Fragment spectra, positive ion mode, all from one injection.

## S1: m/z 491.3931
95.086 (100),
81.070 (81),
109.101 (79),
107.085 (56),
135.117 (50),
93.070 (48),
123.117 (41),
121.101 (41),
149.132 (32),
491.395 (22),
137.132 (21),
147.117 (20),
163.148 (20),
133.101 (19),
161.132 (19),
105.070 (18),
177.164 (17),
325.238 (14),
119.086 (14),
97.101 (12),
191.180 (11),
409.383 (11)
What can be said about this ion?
Small ions: 163.148 C12H19+, 161.132 C12H17+, 149.132 C11H17+, 147.117 C11H15+, 137.132 C10H17+, 135.117 C10H15+, 133.101 C10H13+, 123.117 C9H15+, 119.086 C9H11+, 109.101 C8H13+, 107.085 C8H11+, 105.070 C8H9+, 97.101 C7H13+, 95.086 C7H11+, 93.070 C7H9+, 81.070 C6H9+. Candidate ion formulas, none certain: C27H55O7+, score 0.49. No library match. Elutes at 577 s.

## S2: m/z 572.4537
255.232 (100) = C16H31O2+,
97.101 (54) = C7H13+,
111.117 (39) = C8H15+,
85.065 (32) = C5H9O+,
83.086 (31) = C6H11+,
185.190 (21) = C12H25O+,
183.175 (16) = C12H23O+,
241.216 (15) = C15H29O2+,
201.185 (8) = C12H25O2+,
125.133 (8) = C9H17+,
85.101 (7) = C6H13+,
524.410 (6),
113.096 (6) = C7H13O+,
269.248 (6) = C17H33O2+,
467.375 (6) = C28H51O5+,
109.101 (5) = C8H13+,
95.086 (5) = C7H11+,
554.372 (5),
199.206 (4),
165.164 (3),
197.190 (3)
What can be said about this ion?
Tentative composition C32H62NO7+. Confidence 0.51. Elutes at 595 s.

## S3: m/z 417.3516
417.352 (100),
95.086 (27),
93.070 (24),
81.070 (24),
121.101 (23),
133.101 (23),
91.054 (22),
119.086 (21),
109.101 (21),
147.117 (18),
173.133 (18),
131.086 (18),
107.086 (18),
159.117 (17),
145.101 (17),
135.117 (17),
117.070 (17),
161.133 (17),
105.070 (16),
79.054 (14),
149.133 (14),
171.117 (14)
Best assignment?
Candidate ion formulas, none certain: C31H45+, score 0.84. If C31H45+: assigned ions: 173.133 C13H17+, 171.117 C13H15+, 161.133 C12H17+, 159.117 C12H15+, 149.133 C11H17+, 147.117 C11H15+, 145.101 C11H13+, 135.117 C10H15+, 133.101 C10H13+, 131.086 C10H11+, 119.086 C9H11+, 117.070 C9H9+, 109.101 C8H13+, 107.086 C8H11+, 105.070 C8H9+, 95.086 C7H11+, 93.070 C7H9+, 91.054 C7H7+, 81.070 C6H9+, 79.054 C6H7+. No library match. Elutes at 575 s.

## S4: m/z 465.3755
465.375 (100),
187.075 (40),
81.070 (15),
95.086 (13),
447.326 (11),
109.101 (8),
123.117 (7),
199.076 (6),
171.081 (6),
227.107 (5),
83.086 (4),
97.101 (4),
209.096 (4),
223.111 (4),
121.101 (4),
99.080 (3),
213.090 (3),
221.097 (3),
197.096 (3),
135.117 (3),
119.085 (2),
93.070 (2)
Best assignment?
Small ions: 135.117 C10H15+, 123.117 C9H15+, 119.085 C9H11+, 109.101 C8H13+, 99.080 C6H11O+, 97.101 C7H13+, 95.086 C7H11+, 83.086 C6H11+, 81.070 C6H9+. Candidate ion formulas, none certain: C32H49O2+, score 0.44. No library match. Elutes at 580 s.

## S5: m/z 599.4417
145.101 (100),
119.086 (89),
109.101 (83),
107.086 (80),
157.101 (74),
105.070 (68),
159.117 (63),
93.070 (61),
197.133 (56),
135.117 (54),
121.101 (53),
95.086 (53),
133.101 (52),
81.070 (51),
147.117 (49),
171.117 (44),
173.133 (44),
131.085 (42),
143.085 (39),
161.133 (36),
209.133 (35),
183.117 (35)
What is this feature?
Small ions: 173.133 C13H17+, 171.117 C13H15+, 161.133 C12H17+, 159.117 C12H15+, 157.101 C12H13+, 147.117 C11H15+, 145.101 C11H13+, 143.085 C11H11+, 135.117 C10H15+, 133.101 C10H13+, 131.085 C10H11+, 119.086 C9H11+, 109.101 C8H13+, 107.086 C8H11+, 105.070 C8H9+, 95.086 C7H11+, 93.070 C7H9+, 81.070 C6H9+. Candidate ion formulas, none certain: C36H59N2O5+, score 0.49. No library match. Elutes at 586 s.

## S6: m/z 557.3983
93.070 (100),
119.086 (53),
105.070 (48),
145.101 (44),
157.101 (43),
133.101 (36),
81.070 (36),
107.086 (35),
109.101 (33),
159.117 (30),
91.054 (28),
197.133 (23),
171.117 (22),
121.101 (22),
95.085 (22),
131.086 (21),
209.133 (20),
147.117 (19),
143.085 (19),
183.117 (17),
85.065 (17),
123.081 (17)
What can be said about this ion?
Small ions: 171.117 C13H15+, 159.117 C12H15+, 157.101 C12H13+, 147.117 C11H15+, 145.101 C11H13+, 143.085 C11H11+, 133.101 C10H13+, 131.086 C10H11+, 123.081 C8H11O+, 119.086 C9H11+, 109.101 C8H13+, 107.086 C8H11+, 105.070 C8H9+, 95.085 C7H11+, 93.070 C7H9+, 91.054 C7H7+, 85.065 C5H9O+, 81.070 C6H9+. Commonly read as 91.054 (benzyl or tropylium), though other structures fit. Candidate ion formulas, none certain: C38H53O3+, score 0.47; C31H58O6P+, score 0.24. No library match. Elutes at 586 s.

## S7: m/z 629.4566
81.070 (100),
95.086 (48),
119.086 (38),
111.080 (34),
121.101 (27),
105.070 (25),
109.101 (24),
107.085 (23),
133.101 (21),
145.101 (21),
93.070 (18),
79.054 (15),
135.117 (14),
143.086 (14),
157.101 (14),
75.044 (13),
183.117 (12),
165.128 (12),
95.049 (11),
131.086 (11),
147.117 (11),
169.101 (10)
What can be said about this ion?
Candidate ion formulas, none certain: C42H61O4+, score 0.71. Top candidate: [M+H]+ of C42H60O4. If C42H61O4+: peaks explained: 183.117 C14H15+, 169.101 C13H13+, 165.128 C11H17O+, 157.101 C12H13+, 147.117 C11H15+, 145.101 C11H13+, 143.086 C11H11+, 135.117 C10H15+, 133.101 C10H13+, 131.086 C10H11+, 119.086 C9H11+, 111.080 C7H11O+, 109.101 C8H13+, 107.085 C8H11+, 105.070 C8H9+, 95.086 C7H11+, 95.049 C6H7O+, 93.070 C7H9+, 81.070 C6H9+, 79.054 C6H7+, 75.044 C3H7O2+. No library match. Elutes at 587 s.

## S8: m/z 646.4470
145.101 (100) = C11H13+,
119.086 (94) = C9H11+,
109.101 (76) = C8H13+,
81.070 (76) = C6H9+,
157.101 (65) = C12H13+,
209.133 (61) = C16H17+,
105.070 (60) = C8H9+,
133.101 (60) = C10H13+,
107.086 (58) = C8H11+,
95.086 (50) = C7H11+,
159.117 (48) = C12H15+,
93.070 (47) = C7H9+,
173.133 (45) = C13H17+,
171.117 (45) = C13H15+,
121.101 (44),
197.133 (43) = C15H17+,
147.117 (40) = C11H15+,
123.080 (39) = C8H11O+,
195.117 (34) = C15H15+,
183.117 (34) = C14H15+,
143.086 (32) = C11H11+,
582.442 (30)
What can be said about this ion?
Tentative composition C41H60NO5+. Confidence 0.81. Elutes at 579 s.

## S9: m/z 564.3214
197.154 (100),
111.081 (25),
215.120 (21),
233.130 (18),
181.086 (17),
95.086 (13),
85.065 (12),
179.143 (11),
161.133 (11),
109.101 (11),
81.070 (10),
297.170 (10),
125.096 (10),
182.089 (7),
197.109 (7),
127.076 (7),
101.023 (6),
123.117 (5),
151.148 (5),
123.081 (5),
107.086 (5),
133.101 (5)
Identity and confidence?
Small ions: 161.133 C12H17+, 151.148 C11H19+, 127.076 C7H11O2+, 125.096 C8H13O+, 123.117 C9H15+, 123.081 C8H11O+, 111.081 C7H11O+, 109.101 C8H13+, 107.086 C8H11+, 101.023 C4H5O3+, 95.086 C7H11+, 85.065 C5H9O+, 81.070 C6H9+. No confident formula. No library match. Elutes at 587 s.

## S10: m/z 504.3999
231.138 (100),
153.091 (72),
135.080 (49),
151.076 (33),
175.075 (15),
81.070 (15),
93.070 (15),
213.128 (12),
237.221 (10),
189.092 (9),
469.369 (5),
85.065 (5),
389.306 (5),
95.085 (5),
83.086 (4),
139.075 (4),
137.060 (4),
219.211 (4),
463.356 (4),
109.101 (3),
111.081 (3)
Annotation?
Small ions: 135.080 C9H11O+, 93.070 C7H9+, 81.070 C6H9+. Candidate ion formulas, none certain: C26H54N3O6+, score 0.08. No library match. Elutes at 593 s.

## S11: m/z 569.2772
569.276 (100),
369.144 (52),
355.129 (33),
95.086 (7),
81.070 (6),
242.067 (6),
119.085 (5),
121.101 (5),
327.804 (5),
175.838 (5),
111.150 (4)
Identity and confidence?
Small ions: 119.085 C9H11+, 95.086 C7H11+, 81.070 C6H9+. No confident formula. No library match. Elutes at 585 s.

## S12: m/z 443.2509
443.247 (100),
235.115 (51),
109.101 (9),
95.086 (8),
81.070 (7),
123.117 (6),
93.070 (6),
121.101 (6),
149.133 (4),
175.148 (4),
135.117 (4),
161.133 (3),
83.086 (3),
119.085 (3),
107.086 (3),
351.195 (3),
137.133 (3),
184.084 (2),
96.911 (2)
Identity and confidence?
Small ions: 161.133 C12H17+, 149.133 C11H17+, 137.133 C10H17+, 135.117 C10H15+, 123.117 C9H15+, 119.085 C9H11+, 109.101 C8H13+, 107.086 C8H11+, 95.086 C7H11+, 93.070 C7H9+, 83.086 C6H11+, 81.070 C6H9+. No confident formula. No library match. Elutes at 585 s.

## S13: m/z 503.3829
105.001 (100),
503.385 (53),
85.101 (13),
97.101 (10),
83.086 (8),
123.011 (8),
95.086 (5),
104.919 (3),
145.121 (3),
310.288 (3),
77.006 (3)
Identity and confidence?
Small ions: 97.101 C7H13+, 85.101 C6H13+, 83.086 C6H11+. No confident formula. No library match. Elutes at 585 s.

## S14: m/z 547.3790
197.081 (100) = C10H13O4+,
107.086 (12) = C8H11+,
161.133 (11) = C12H17+,
159.117 (11) = C12H15+,
109.101 (10) = C8H13+,
121.101 (9),
81.070 (8) = C6H9+,
147.117 (8) = C11H15+,
105.070 (8) = C8H9+,
93.070 (8) = C7H9+,
95.086 (8) = C7H11+,
119.086 (7) = C9H11+,
145.101 (7) = C11H13+,
231.102 (7) = C14H15O3+,
133.102 (7) = C10H13+,
149.133 (7) = C11H17+,
181.086 (6) = C10H13O3+,
175.148 (5) = C13H19+,
237.112 (5) = C13H17O4+,
201.164 (5) = C15H21+,
227.181 (5) = C17H23+,
173.133 (4) = C13H17+
What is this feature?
Tentative composition C36H51O4+. This ion alone may not settle the call. Confidence 0.74. Elutes at 575 s.

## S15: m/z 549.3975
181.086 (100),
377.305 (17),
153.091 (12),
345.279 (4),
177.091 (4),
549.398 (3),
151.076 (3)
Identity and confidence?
Candidate ion formulas, none certain: C33H57O4S+, score 0.35. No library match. Elutes at 594 s.

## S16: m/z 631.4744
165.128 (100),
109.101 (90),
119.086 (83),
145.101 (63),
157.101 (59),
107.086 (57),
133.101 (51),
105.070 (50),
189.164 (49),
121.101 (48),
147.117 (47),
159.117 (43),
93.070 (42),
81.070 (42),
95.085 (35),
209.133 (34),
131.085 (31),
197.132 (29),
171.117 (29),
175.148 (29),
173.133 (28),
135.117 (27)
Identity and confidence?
Small ions: 173.133 C13H17+, 171.117 C13H15+, 165.128 C11H17O+, 159.117 C12H15+, 157.101 C12H13+, 147.117 C11H15+, 145.101 C11H13+, 135.117 C10H15+, 133.101 C10H13+, 131.085 C10H11+, 119.086 C9H11+, 109.101 C8H13+, 107.086 C8H11+, 105.070 C8H9+, 95.085 C7H11+, 93.070 C7H9+, 81.070 C6H9+. Candidate ion formulas, none certain: C42H63O4+, score 0.28. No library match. Elutes at 578 s.

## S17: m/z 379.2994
137.133 (100) = C10H17+,
95.086 (83) = C7H11+,
81.070 (70) = C6H9+,
184.889 (32),
109.101 (29) = C8H13+,
123.117 (13) = C9H15+,
242.848 (13),
93.070 (13) = C7H9+,
379.298 (12) = C27H39O+ precursor,
121.101 (10),
119.086 (10) = C9H11+,
97.101 (10) = C7H13+,
145.100 (8),
159.117 (8) = C12H15+,
105.070 (8) = C8H9+,
90.977 (8),
91.906 (8),
157.102 (8) = C12H13+,
95.050 (7) = C6H7O+,
83.086 (7) = C6H11+,
107.086 (6) = C8H11+,
133.102 (6) = C10H13+
What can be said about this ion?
Tentative composition C27H39O+. Confidence 0.65. Elutes at 583 s.

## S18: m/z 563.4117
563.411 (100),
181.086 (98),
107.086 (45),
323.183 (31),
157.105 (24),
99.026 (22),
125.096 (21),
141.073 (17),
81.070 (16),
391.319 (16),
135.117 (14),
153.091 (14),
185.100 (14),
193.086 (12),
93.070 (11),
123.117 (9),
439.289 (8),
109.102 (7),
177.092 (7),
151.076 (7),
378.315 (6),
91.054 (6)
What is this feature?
Small ions: 135.117 C10H15+, 125.096 C8H13O+, 123.117 C9H15+, 109.102 C8H13+, 107.086 C8H11+, 93.070 C7H9+, 91.054 C7H7+, 81.070 C6H9+. No confident formula. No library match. Elutes at 592 s.

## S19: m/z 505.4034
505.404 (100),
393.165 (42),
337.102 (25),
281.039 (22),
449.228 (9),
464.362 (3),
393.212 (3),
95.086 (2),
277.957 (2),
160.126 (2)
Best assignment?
The ion is C33H54NaO2+. This ion alone may not settle the call. Elutes at 583 s.

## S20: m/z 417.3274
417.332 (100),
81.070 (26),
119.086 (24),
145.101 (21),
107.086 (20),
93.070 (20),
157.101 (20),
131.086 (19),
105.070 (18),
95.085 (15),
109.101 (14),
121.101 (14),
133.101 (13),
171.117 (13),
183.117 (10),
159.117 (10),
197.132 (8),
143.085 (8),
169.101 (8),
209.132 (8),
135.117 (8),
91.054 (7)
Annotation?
Small ions: 171.117 C13H15+, 169.101 C13H13+, 159.117 C12H15+, 157.101 C12H13+, 145.101 C11H13+, 143.085 C11H11+, 135.117 C10H15+, 133.101 C10H13+, 131.086 C10H11+, 119.086 C9H11+, 109.101 C8H13+, 107.086 C8H11+, 105.070 C8H9+, 95.085 C7H11+, 93.070 C7H9+, 91.054 C7H7+, 81.070 C6H9+. Commonly read as 91.054 (benzyl or tropylium), though other structures fit. No confident formula. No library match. Elutes at 583 s.

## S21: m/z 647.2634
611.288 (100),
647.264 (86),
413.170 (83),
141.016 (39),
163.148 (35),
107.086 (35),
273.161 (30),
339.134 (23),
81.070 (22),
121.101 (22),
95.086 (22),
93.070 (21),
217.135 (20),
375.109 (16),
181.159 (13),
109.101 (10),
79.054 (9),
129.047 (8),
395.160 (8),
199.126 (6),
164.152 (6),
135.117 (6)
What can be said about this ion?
Neutral losses: HCl to 611.288. Small ions: 163.148 C12H19+, 135.117 C10H15+, 109.101 C8H13+, 107.086 C8H11+, 95.086 C7H11+, 93.070 C7H9+, 81.070 C6H9+, 79.054 C6H7+. No confident formula. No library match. Elutes at 596 s.

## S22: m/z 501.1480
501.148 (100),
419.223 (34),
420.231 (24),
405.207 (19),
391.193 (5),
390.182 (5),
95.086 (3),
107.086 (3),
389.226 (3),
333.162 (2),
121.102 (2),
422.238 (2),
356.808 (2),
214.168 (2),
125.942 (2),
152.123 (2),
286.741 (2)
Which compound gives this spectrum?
Small ions: 107.086 C8H11+, 95.086 C7H11+. No confident formula. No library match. Elutes at 587 s.

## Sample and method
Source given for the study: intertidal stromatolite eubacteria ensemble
Instrument: Q Exactive
Study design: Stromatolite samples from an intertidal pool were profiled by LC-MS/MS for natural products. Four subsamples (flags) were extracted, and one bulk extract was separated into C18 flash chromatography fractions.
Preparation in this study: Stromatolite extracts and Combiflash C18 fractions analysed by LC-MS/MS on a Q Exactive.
Setting: intertidal pool
Data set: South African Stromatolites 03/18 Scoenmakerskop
